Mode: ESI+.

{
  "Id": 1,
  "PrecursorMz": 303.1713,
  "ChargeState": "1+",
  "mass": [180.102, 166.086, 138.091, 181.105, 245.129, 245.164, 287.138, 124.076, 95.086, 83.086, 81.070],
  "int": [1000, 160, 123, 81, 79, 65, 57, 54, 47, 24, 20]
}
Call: Tentative composition C17H23N2O3+. Retention 3.4 min.
Assigned peaks: 95.086 C7H11+; 124.076 C7H10NO+; 138.091 C8H12NO+; 166.086 C9H12NO2+; 180.102 C10H14NO2+; 245.129 C14H17N2O2+; 245.164 C15H21N2O+; 287.138 C16H19N2O3+

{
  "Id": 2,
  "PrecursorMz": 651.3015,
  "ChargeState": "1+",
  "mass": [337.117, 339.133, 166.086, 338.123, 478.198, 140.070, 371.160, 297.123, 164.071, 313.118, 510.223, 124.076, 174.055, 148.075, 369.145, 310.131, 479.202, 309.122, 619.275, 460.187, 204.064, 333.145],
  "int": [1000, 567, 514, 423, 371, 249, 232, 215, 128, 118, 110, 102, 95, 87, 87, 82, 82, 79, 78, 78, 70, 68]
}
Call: Ion C34H43N4O9+, likely [M+H]+ of C34H42N4O9; structure open. Retention 3.4 min.
Assigned peaks: 124.076 C7H10NO+; 140.070 C7H10NO2+; 148.075 C9H10NO+; 164.071 C9H10NO2+; 166.086 C9H12NO2+; 174.055 C10H8NO2+; 204.064 C11H10NO3+; 297.123 C17H17N2O3+; 313.118 C17H17N2O4+; 333.145 C17H21N2O5+; 337.117 C19H17N2O4+; 338.123 C16H20NO7+; 339.133 C19H19N2O4+; 369.145 C20H21N2O5+; 371.160 C20H23N2O5+; 460.187 C26H26N3O5+; 478.198 C26H28N3O6+; 510.223 C27H32N3O7+; 619.275 C33H39N4O8+

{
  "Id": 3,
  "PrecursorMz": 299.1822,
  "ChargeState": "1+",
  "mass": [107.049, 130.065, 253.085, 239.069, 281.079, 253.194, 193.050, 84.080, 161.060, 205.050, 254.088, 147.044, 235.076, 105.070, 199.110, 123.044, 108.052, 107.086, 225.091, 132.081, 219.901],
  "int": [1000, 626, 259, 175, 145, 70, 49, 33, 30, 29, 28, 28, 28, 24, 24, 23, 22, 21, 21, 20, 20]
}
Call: Small ions: 130.065 C9H8N+. Possible markers: 130.065 (indole methylene). Retention 3.5 min.

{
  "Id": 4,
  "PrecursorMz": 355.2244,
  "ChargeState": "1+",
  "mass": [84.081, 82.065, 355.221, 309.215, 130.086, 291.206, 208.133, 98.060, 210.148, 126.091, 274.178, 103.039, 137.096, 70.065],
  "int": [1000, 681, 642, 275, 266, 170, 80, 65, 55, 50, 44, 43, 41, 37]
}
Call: Tentative composition C18H31N2O5+. This scan alone may not settle the call. Retention 3.4 min.
Assigned peaks: 82.065 C5H8N+; 84.081 C5H10N+; 98.060 C5H8NO+; 103.039 C4H7O3+; 126.091 C7H12NO+; 130.086 C6H12NO2+; 137.096 C9H13O+; 208.133 C12H18NO2+; 210.148 C12H20NO2+; 291.206 C17H27N2O2+; 355.221 precursor

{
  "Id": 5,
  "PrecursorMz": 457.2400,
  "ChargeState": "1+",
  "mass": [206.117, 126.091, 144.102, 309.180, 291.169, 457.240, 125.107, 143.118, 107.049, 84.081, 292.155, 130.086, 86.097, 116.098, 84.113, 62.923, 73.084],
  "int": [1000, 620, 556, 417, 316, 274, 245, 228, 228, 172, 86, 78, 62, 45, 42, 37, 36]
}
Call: Small ions: 144.102 C7H14NO2+, 125.107 C7H13N2+, 86.097 C5H12N+, 84.081 C5H10N+. Possible markers: 84.081 (lysine or pipecolate immonium). Tentative formulas, best first: C18H37N2O11+ (89% of fragment height). Retention 3.4 min.

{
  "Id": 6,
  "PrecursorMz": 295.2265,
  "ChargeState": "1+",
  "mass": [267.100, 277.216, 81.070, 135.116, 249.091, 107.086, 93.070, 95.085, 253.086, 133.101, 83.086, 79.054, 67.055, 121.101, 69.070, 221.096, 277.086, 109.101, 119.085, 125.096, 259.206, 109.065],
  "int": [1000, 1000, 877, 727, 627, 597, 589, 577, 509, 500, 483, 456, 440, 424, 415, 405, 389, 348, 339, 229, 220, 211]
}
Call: Neutral losses: H2O to 277.216, 2 H2O to 259.206. Small ions: 135.116 C10H15+, 133.101 C10H13+, 121.101 C9H13+, 119.085 C9H11+, 109.101 C8H13+, 109.065 C7H9O+, 107.086 C8H11+, 95.085 C7H11+, 93.070 C7H9+, 83.086 C6H11+, 81.070 C6H9+, 79.054 C6H7+, 69.070 C5H9+, 67.055 C5H7+. Retention 3.5 min.

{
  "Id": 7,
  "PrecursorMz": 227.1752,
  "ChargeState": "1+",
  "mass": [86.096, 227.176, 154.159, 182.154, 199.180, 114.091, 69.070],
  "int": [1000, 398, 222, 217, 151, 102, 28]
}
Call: [M+H]+ of C12H22N2O2; a weak lead is Cyclo(L-leucyl-leucyl), CC(C)CC1NC(=O)C(CC(C)C)NC1=O or something close to it. Likely class: Carboxylic acids and derivatives. Retention 3.5 min.
Ranked candidates for C12H22N2O2 [M+H]+: Cyclo(L-leucyl-leucyl), CC(C)CC1NC(=O)C(CC(C)C)NC1=O: 51%; Cyclo-(Leu-Ile), CCC(C)C1N=C(O)C(CC(C)C)N=C1O: 4%; not listed: 45%
Assigned peaks: 86.096 C5H12N+; 114.091 C6H12NO+; 154.159 C10H20N+; 182.154 C11H20NO+; 199.180 C11H23N2O+; 227.176 precursor

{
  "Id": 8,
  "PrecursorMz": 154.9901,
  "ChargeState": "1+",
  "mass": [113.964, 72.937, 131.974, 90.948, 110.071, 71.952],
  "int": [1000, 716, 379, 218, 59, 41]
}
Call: Likely inorganic or metal-containing ion. Retention 3.3 min.

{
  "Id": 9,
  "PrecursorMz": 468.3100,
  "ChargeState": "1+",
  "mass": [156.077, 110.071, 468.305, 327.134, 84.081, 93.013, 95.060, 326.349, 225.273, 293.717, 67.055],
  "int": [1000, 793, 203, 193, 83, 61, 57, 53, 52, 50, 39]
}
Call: Small ions: 156.077 C6H10N3O2+, 110.071 C5H8N3+, 95.060 C5H7N2+, 84.081 C5H10N+. Possible markers: 110.071 (histidine immonium). Retention 3.3 min.

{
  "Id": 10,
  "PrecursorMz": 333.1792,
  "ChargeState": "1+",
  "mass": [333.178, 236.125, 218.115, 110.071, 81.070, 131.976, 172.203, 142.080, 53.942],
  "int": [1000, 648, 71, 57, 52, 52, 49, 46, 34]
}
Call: Ion C16H26N2NaO4+, likely [M+Na]+ of C16H26N2O4; structure open. This scan alone may not settle the call. Retention 3.5 min.
Assigned peaks: 81.070 C6H9+; 218.115 C11H17NNaO2+; 236.125 C11H19NNaO3+; 333.178 precursor

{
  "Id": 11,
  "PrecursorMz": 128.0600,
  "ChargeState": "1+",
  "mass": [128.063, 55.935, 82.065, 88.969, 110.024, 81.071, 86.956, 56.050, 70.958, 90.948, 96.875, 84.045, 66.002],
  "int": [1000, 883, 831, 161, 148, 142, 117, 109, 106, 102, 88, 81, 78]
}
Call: Small ions: 84.045 C4H6NO+, 82.065 C5H8N+, 56.050 C3H6N+. Retention 3.3 min.

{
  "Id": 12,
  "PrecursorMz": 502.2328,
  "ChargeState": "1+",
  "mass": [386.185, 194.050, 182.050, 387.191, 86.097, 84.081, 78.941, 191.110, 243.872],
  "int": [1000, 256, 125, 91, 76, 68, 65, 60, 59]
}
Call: Small ions: 86.097 C5H12N+, 84.081 C5H10N+. Retention 3.4 min.

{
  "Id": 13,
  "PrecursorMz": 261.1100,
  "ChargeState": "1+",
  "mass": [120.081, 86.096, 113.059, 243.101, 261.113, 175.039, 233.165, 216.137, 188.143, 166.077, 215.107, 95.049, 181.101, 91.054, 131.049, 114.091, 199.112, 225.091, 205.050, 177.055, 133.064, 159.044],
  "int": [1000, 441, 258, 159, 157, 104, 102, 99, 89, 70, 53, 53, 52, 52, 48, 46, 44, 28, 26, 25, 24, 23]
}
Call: Neutral losses: H2O to 243.101. Small ions: 120.081 C8H10N+, 91.054 C7H7+, 86.096 C5H12N+. Possible markers: 120.081 (phenylalanine immonium), 86.096 (leucine or isoleucine immonium). Retention 3.5 min.

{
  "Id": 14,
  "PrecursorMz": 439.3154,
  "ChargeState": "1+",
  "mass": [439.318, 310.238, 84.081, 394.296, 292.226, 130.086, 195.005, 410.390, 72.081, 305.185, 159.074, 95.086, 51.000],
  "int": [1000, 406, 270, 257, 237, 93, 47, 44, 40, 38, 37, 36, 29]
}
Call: Tentative composition C24H43N2O5+. This scan alone may not settle the call. Retention 3.4 min.
Assigned peaks: 72.081 C4H10N+; 84.081 C5H10N+; 95.086 C7H11+; 130.086 C6H12NO2+; 292.226 C18H30NO2+; 310.238 C18H32NO3+; 394.296 C23H40NO4+; 439.318 precursor

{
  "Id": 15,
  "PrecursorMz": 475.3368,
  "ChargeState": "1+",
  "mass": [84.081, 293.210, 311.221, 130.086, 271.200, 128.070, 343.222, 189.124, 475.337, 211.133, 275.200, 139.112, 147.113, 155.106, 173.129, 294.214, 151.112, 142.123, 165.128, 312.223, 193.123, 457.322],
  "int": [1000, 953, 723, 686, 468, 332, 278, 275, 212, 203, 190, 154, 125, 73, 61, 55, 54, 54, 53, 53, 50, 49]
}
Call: Tentative composition C24H47N2O7+. Retention 3.4 min.
Assigned peaks: 84.081 C5H10N+; 128.070 C6H10NO2+; 130.086 C6H12NO2+; 139.112 C9H15O+; 142.123 C8H16NO+; 147.113 C6H15N2O2+; 151.112 C10H15O+; 155.106 C9H15O2+; 165.128 C11H17O+; 173.129 C8H17N2O2+; 189.124 C8H17N2O3+; 193.123 C12H17O2+; 211.133 C12H19O3+; 271.200 C14H27N2O3+; 311.221 C18H31O4+; 343.222 C17H31N2O5+; 475.337 precursor

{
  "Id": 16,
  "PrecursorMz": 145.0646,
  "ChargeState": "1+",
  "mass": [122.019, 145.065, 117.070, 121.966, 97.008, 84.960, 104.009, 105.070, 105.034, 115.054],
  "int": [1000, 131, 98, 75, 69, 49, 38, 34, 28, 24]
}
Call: Ion formula C10H9O+; adduct and structure open. May be an in-source fragment. Much of the strong signal is not assigned to this ion. Retention 3.3 min.

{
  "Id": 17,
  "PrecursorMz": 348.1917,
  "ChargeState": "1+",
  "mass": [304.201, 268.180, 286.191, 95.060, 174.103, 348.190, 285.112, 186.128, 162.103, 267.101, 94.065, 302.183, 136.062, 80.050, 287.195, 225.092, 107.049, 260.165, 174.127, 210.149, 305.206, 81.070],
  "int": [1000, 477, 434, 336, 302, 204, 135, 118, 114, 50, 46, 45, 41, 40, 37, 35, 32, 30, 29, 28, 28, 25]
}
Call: Neutral losses: CO2 to 304.201. Tentative formulas, best first: C18H26N3O4+ (89% of fragment height). If right, neutral C18H25N3O4, [M+H]+. Under C18H26N3O4+: main product ions: 304.201 C17H26N3O2+, 286.191 C17H24N3O+, 268.180 C17H22N3+, 186.128 C13H16N+, 174.103 C10H12N3+, 162.103 C9H12N3+, 95.060 C5H7N2+, 94.065 C6H8N+, 80.050 C5H6N+. Retention 3.3 min.

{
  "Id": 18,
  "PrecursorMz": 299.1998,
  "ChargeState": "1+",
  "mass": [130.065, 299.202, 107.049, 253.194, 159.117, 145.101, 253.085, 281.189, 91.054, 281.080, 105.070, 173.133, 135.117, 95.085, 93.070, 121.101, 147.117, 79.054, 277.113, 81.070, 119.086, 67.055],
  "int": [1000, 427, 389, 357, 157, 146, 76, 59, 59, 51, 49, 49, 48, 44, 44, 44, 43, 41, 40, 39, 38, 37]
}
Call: Ion formula C20H27O2+; adduct and structure open. Retention 3.5 min.
Assigned peaks: 79.054 C6H7+; 91.054 C7H7+; 93.070 C7H9+; 95.085 C7H11+; 105.070 C8H9+; 107.049 C7H7O+; 121.101 C9H13+; 135.117 C10H15+; 145.101 C11H13+; 147.117 C11H15+; 159.117 C12H15+; 173.133 C13H17+; 253.194 C19H25+; 281.189 C20H25O+; 299.202 precursor

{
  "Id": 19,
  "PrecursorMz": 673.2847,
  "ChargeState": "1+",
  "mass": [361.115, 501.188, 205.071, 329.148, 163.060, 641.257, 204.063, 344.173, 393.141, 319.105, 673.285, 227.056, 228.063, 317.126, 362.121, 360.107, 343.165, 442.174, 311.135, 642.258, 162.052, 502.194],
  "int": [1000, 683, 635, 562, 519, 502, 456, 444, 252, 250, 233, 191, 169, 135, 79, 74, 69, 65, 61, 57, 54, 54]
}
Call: Ion C34H42N4NaO9+, likely [M+Na]+ of C34H42N4O9; structure open. This scan alone may not settle the call. Retention 3.4 min.
Assigned peaks: 162.052 C7H9NNaO2+; 163.060 C6H11O5+; 204.063 C9H11NNaO3+; 205.071 C8H13O6+; 228.063 C11H11NNaO3+; 329.148 C16H22N2NaO4+; 344.173 C20H23N3NaO+; 360.107 C18H18NO7+; 502.194 C26H29N3NaO6+; 641.257 C33H38N4NaO8+; 673.285 precursor

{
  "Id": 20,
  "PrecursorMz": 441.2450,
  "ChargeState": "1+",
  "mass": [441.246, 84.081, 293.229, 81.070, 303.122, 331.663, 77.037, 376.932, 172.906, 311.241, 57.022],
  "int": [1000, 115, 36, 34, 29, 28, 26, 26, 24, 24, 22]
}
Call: Small ions: 84.081 C5H10N+, 81.070 C6H9+. Possible markers: 84.081 (lysine or pipecolate immonium). Retention 3.4 min.

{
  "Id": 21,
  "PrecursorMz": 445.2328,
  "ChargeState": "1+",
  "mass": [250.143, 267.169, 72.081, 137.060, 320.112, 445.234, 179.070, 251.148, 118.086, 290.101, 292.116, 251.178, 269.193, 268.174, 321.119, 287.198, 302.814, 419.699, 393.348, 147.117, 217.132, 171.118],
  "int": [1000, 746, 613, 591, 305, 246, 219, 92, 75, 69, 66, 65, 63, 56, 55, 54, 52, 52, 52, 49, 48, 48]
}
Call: [M+H]+ of C24H32N2O6; best candidate, uncertain: JBIR-94, COc1cc(CCC(=O)NCCCCNC(=O)CCc2ccc(O)c(OC)c2)ccc1O. Retention 3.4 min.
Ranked candidates for C24H32N2O6 [M+H]+: JBIR-94, COc1cc(CCC(=O)NCCCCNC(=O)CCc2ccc(O)c(OC)c2)ccc1O: 67%; not listed: 33%
Assigned peaks: 72.081 C4H10N+; 118.086 C5H12NO2+; 137.060 C8H9O2+; 147.117 C11H15+; 179.070 C10H11O3+; 250.143 C14H20NO3+; 251.178 C19H23+; 267.169 C14H23N2O3+; 320.112 C16H18NO6+; 445.234 precursor

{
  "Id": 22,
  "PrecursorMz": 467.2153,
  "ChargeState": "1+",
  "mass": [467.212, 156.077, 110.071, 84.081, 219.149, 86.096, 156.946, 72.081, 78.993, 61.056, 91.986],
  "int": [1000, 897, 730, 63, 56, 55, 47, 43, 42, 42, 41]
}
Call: Small ions: 156.077 C6H10N3O2+, 110.071 C5H8N3+, 86.096 C5H12N+, 84.081 C5H10N+. Possible markers: 110.071 (histidine immonium). Retention 3.4 min.

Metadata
Organism or sample type: Mus musculus
Mass spectrometer: Q Exactive
Material: stool
Time: post stress
Strain: C57BL/6N
Treatment: BBS (control)
Latitude and longitude as deposited: 42.06 N, 87.67 W
Extract: methanol-water (1:1)
Method: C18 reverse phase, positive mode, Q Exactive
Sleep: sleep deprivation
Title: ONR Primary - Stool
